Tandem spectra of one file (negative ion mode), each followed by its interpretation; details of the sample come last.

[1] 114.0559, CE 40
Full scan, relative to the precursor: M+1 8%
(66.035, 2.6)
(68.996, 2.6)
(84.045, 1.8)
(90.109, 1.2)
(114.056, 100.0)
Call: Likely formula C5H9NO2 ([M-H]-, ion C5H8NO2-). Retention 5.4 min.
Annotated peaks: 114.056: C5H8NO2- (precursor); 84.045: C4H6NO- (CH2O lost); 66.035: C4H4N- (CH4O2 lost)
Possible structures for C5H9NO2 [M-H]- (probability): O=C1NC1CCCO (in silico): 10%; not listed: 90%

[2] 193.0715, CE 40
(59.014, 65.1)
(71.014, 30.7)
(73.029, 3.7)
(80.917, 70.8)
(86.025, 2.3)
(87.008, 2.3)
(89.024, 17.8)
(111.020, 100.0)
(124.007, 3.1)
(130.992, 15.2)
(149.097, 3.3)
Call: Composition C7H13O6-; not identified further. Some main peaks are unassigned, so the spectrum may be mixed. The spectrum may be mixed. Retention 5.4 min.

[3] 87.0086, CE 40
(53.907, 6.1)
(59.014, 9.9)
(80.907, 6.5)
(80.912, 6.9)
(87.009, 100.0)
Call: Likely formula C3H4O3 ([M-H]-, ion C3H3O3-). Retention 5.2 min.

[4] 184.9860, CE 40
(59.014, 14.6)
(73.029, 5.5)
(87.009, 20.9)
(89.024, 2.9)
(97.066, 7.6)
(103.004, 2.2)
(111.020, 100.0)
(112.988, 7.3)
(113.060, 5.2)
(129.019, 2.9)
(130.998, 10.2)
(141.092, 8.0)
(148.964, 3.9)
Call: Low-mass fragments fit 87.009 C3H3O3-, 73.029 C3H5O2-, 59.014 C2H3O2-. The spectrum may be mixed. Retention 5.4 min.

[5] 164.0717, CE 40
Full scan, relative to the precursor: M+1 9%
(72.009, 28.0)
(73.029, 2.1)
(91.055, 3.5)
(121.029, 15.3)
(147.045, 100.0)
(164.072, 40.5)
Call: Tentatively Phenylalanine, NC(Cc1ccccc1)C(=O)O (C9H11NO2, [M-H]-). Retention 5.2 min.
Annotated peaks: 164.072: C9H10NO2- (precursor); 147.045: C9H7O2- (NH3 lost); 121.029: C7H5O2- (C2H5N lost); 72.009: C2H2NO2- (C7H8 lost)
Possible structures for C9H11NO2 [M-H]- (probability): Phenylalanine, NC(Cc1ccccc1)C(=O)O: 66%; not listed: 34%

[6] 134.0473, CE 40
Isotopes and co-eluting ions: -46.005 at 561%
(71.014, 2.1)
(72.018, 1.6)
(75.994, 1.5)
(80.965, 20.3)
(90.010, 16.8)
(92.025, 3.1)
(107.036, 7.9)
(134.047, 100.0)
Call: Composition C5H4N5-; not identified further. Retention 5.4 min.
Annotated peaks: 134.047: C5H4N5- (precursor); 107.036: C4H3N4- (HCN lost); 92.025: C4H2N3- (CH2N2 lost); 90.010: C4N3- (CH4N2 lost)

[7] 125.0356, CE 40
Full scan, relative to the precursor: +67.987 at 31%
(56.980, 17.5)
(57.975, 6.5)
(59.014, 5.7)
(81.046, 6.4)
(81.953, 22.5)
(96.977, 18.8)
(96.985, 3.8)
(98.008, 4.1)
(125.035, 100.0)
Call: Ion formula probably C5H5N2O2-. This scan alone may not settle the call. Retention 5.5 min.

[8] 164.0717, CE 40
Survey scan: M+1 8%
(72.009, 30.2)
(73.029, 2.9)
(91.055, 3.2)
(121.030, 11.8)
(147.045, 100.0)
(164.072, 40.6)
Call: Tentatively Phenylalanine, NC(Cc1ccccc1)C(=O)O (C9H11NO2, [M-H]-). Retention 5.4 min.
Annotated peaks: 164.072: C9H10NO2- (precursor); 147.045: C9H7O2- (NH3 lost); 121.030: C7H5O2- (C2H5N lost); 72.009: C2H2NO2- (C7H8 lost)
Possible structures for C9H11NO2 [M-H]- (probability): Phenylalanine, NC(Cc1ccccc1)C(=O)O: 66%; not listed: 34%

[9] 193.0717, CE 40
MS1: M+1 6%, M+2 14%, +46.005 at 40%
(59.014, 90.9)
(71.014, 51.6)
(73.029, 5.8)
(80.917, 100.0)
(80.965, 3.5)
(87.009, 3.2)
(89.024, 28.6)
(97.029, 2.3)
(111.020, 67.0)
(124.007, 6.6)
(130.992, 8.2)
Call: Composition C7H13O6-; not identified further. Retention 5.2 min.
Annotated peaks: 89.024: C3H5O3-; 73.029: C3H5O2-; 71.014: C3H3O2-; 59.014: C2H3O2-

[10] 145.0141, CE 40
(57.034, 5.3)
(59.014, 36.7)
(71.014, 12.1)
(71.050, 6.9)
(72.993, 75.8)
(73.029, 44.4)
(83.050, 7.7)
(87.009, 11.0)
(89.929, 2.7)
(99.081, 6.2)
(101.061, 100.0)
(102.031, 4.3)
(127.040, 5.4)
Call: Composition C5H5O5-; not identified further. The spectrum may be mixed. Retention 5.2 min.
Annotated peaks: 87.009: C3H3O3- (C2H2O2 lost); 73.029: C3H5O2- (C2O3 lost); 72.993: C2HO3- (C3H4O2 lost); 71.014: C3H3O2- (C2H2O3 lost); 59.014: C2H3O2- (C3H2O3 lost); 57.034: C3H5O- (C2O4 lost)

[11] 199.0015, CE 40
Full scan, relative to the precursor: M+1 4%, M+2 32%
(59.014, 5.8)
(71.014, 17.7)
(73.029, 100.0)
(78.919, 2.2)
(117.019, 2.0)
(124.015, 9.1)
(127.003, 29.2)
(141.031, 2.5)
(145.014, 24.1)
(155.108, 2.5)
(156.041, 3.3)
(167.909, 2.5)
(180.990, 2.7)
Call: Formula candidates: C4H8O7P- 0.59; C5H8ClO6- 0.41. If right, neutral C4H9O7P, [M-H]-. Under C4H8O7P-: fragment formulas: 73.029 C3H5O2-, 71.014 C3H3O2-, 59.014 C2H3O2-. Retention 5.5 min.

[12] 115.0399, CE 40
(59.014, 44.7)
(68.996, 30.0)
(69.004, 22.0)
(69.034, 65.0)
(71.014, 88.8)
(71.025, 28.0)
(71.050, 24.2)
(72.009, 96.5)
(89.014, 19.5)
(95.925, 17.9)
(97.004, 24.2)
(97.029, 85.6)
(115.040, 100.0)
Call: Composition C5H7O3-; not identified further. This scan alone may not settle the call. The spectrum may be mixed. Retention 5.4 min.
Annotated peaks: 115.040: C5H7O3- (precursor); 97.029: C5H5O2- (H2O lost); 71.050: C4H7O- (CO2 lost); 71.014: C3H3O2- (C2H4O lost); 69.034: C4H5O- (CH2O2 lost); 59.014: C2H3O2- (C3H4O lost)

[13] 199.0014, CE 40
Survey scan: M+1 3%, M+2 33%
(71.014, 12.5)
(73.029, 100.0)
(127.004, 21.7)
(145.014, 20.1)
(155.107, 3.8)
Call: Low-mass fragments fit 127.004 C5H3O4-, 73.029 C3H5O2-, 71.014 C3H3O2-. Formula candidates: C4H8O7P- 0.48; C5H8ClO6- 0.45. Retention 5.3 min.

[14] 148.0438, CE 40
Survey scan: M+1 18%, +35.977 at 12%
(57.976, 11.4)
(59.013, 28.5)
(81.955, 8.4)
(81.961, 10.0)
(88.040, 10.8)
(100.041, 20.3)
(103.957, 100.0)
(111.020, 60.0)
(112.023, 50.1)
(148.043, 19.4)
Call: Losses from the precursor: 2 H2O to 112.023, CH4S to 100.041. Low-mass fragments fit 100.041 C4H6NO2-, 88.040 C3H6NO2-, 59.013 C2H3O2-. Retention 5.4 min.

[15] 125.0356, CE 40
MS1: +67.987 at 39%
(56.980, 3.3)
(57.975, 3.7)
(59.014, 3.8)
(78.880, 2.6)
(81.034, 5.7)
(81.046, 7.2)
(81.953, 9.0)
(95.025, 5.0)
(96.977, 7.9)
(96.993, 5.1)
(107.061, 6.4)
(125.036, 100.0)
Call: Likely formula C5H6N2O2 ([M-H]-, ion C5H5N2O2-). Retention 5.3 min.

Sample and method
Organism listed for the study: Homo sapiens
Instrument: Thermo Q Exactive Plus Orbitrap
Sample metadata: chromatography: HILIC; Water''s Xbridge amide (100 x 3mm, 3.5 um); material: Brain
Title: Title: Myeloid cell-derived creatine in the hypoxic niche promotes glioblastoma growth
Accession: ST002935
